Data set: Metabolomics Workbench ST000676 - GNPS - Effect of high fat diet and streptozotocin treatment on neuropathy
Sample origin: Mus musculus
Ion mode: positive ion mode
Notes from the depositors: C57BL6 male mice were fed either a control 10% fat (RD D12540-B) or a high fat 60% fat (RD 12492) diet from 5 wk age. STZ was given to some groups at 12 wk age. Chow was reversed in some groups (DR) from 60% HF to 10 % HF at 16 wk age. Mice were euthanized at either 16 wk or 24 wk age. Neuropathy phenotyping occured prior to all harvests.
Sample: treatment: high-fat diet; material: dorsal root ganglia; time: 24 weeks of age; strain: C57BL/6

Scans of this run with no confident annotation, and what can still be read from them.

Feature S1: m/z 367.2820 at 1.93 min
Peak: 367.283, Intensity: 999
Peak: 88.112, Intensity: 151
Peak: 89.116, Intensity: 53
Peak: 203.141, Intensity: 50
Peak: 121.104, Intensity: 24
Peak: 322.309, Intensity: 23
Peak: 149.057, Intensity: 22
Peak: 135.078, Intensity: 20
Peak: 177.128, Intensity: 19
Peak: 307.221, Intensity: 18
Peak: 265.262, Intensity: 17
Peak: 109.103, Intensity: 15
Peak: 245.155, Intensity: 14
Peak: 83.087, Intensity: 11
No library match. No confident formula. Small ions: 88.112 C5H14N+.

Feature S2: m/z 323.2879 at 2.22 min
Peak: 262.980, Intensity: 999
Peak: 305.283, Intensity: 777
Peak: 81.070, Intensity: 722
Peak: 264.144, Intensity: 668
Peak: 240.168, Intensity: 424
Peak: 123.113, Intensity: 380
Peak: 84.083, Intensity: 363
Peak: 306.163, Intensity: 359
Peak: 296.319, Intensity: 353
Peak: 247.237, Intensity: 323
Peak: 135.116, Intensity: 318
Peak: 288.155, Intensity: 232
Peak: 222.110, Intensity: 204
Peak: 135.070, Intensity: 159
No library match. No confident formula. Small ions: 81.070 C6H9+.

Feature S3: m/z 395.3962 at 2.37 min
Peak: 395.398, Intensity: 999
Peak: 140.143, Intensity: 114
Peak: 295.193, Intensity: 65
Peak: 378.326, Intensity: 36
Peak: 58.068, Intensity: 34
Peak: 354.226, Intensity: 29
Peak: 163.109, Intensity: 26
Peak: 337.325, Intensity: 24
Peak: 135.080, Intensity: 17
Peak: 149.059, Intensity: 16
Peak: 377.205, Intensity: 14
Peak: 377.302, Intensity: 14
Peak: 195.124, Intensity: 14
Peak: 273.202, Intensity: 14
Ion formula probably C25H51N2O+. This scan alone may not settle the call.

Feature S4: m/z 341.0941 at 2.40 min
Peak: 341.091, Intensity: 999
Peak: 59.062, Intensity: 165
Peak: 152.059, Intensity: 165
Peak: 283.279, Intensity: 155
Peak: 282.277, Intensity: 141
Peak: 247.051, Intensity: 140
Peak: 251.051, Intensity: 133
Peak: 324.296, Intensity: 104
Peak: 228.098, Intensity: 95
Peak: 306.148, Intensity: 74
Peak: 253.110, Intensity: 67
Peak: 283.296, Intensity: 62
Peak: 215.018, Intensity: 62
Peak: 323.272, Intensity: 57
Ion formula probably C19H18O4P+.

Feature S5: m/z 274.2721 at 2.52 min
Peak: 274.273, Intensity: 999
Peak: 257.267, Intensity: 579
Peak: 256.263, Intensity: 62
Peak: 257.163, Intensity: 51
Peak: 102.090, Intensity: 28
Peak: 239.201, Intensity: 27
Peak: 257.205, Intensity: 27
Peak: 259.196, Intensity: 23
Ion formula probably C16H36NO2+. This scan alone may not settle the call.

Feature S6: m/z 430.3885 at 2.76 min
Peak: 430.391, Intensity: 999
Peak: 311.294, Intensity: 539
Ion formula probably C25H52NO4+. This scan alone may not settle the call.
Peak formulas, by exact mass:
- 430.391 C25H52NO4+ (precursor)
- 311.294 C20H39O2+

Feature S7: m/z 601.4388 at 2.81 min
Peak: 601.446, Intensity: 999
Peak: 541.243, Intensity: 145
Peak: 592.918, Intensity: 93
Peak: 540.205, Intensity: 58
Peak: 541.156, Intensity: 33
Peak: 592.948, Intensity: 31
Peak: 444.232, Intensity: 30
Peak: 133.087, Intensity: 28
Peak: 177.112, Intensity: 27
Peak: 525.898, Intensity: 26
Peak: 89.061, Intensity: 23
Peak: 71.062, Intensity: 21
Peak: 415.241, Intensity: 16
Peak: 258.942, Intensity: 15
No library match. No confident formula. Small ions: 89.061 C4H9O2+. Possible markers: 89.061 (polyethylene glycol unit).

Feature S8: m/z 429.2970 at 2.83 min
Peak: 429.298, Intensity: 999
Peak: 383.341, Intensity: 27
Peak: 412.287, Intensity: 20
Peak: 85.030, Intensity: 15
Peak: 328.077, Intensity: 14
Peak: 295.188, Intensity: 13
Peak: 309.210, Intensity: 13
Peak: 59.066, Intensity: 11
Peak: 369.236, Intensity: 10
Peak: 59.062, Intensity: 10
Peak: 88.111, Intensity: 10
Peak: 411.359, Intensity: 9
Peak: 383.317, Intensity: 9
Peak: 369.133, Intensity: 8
Ion formula probably C25H42NaO4+. This ion alone may not settle the call.

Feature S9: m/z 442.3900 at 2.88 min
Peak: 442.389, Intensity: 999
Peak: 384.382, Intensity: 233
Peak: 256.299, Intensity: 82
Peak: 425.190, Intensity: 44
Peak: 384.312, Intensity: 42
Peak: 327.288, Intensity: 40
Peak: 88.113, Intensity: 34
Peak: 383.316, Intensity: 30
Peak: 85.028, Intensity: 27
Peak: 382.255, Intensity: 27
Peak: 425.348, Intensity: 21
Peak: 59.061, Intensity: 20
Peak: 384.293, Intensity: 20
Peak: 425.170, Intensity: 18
Ion C26H52NO4+, likely [M+H]+ of C26H51NO4; structure open. Class: Fatty Acyls.
Peak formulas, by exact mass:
- 442.389 C26H52NO4+ (precursor)
- 384.382 C24H50NO2+
- 384.312 C22H42NO4+
- 383.316 C23H43O4+
- 327.288 C20H39O3+
- 256.299 C17H38N+
- 88.113 C5H14N+
- 85.028 C4H5O2+

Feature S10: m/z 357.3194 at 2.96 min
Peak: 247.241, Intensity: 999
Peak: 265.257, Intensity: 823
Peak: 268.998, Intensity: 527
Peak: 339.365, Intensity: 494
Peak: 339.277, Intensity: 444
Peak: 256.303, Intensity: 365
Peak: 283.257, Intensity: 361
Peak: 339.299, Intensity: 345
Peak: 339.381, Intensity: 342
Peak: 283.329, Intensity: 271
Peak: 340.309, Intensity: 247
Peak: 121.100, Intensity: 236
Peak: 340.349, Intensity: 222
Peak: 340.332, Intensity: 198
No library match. No confident formula.

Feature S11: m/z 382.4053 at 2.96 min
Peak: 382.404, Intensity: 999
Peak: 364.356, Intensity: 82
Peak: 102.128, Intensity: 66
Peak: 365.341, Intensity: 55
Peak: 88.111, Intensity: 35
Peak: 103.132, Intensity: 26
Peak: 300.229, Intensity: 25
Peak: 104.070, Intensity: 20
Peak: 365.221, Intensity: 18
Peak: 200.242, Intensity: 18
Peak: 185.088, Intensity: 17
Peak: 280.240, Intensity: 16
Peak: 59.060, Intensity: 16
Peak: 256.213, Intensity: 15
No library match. No confident formula. Small ions: 104.070 C4H10NO2+, 102.128 C6H16N+, 88.111 C5H14N+, 59.060 C2H7N2+.

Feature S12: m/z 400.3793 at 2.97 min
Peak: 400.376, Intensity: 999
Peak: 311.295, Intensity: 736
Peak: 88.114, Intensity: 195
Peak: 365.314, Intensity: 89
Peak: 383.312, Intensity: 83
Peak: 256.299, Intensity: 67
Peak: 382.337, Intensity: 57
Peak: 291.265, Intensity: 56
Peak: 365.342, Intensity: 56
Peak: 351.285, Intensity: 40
Ion formula probably C24H50NO3+.
Peak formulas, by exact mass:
- 400.376 C24H50NO3+ (precursor)
- 365.342 C24H45O2+
- 311.295 C20H39O2+
- 256.299 C17H38N+

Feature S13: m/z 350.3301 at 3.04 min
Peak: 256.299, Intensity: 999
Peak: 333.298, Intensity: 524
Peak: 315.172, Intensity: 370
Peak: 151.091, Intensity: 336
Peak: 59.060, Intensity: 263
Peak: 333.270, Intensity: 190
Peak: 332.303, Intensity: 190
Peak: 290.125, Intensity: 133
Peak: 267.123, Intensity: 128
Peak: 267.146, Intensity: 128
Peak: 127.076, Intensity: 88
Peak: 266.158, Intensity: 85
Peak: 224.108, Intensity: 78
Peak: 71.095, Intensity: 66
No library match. No confident formula. Small ions: 127.076 C7H11O2+, 59.060 C2H7N2+.

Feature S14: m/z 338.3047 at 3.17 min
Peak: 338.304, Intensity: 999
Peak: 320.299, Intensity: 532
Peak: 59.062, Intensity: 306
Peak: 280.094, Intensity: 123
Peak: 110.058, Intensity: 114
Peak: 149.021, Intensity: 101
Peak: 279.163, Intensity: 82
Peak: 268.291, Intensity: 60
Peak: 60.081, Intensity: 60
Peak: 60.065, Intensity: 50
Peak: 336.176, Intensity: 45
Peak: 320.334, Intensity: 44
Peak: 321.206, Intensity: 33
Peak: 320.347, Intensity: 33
Ion formula probably C21H40NO2+.

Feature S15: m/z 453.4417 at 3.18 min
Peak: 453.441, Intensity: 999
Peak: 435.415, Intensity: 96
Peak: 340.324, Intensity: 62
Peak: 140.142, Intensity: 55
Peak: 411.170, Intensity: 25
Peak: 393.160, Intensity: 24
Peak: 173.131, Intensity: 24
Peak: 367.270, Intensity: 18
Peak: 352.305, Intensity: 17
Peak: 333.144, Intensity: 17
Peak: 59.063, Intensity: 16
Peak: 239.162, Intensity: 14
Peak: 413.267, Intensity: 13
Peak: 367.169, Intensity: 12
Ion formula probably C28H57N2O2+. This scan alone may not settle the call.
